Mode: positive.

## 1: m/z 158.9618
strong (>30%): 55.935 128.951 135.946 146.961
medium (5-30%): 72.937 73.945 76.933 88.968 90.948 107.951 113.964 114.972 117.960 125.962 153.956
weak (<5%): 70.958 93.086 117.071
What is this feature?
Likely inorganic or metal-containing ion. (p = 0.80). Retention time: 0.0 min.

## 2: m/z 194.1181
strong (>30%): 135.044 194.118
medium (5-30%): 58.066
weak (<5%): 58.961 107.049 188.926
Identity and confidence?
[M]+ of C11H16NO2; best candidate, uncertain: (4-carboxyphenyl)methyl-trimethylazanium, C[N+](C)(C)Cc1ccc(C(=O)O)cc1. (p = 0.58). Retention time: 0.0 min.
Possible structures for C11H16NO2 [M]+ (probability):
- (4-carboxyphenyl)methyl-trimethylazanium, C[N+](C)(C)Cc1ccc(C(=O)O)cc1: 0.58
- (3-carboxyphenyl)methyl-trimethylazanium, C[N+](C)(C)Cc1cccc(C(=O)O)c1: 0.06
- other: 0.36
Assigned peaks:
- 58.066 = C3H8N+
- 107.049 = C7H7O+
- 135.044 = C8H7O2+
- 194.118 = precursor

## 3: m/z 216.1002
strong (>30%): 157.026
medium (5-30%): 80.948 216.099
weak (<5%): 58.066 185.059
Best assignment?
Tentative composition C11H15NNaO2+. (p = 0.88). Retention time: 0.3 min.
Assigned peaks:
- 58.066 = C3H8N+
- 157.026 = C8H6NaO2+
- 216.099 = precursor

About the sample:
MS platform: Q Exactive
Study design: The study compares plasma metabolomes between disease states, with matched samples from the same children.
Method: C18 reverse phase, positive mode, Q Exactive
Run type: blank
Dataset: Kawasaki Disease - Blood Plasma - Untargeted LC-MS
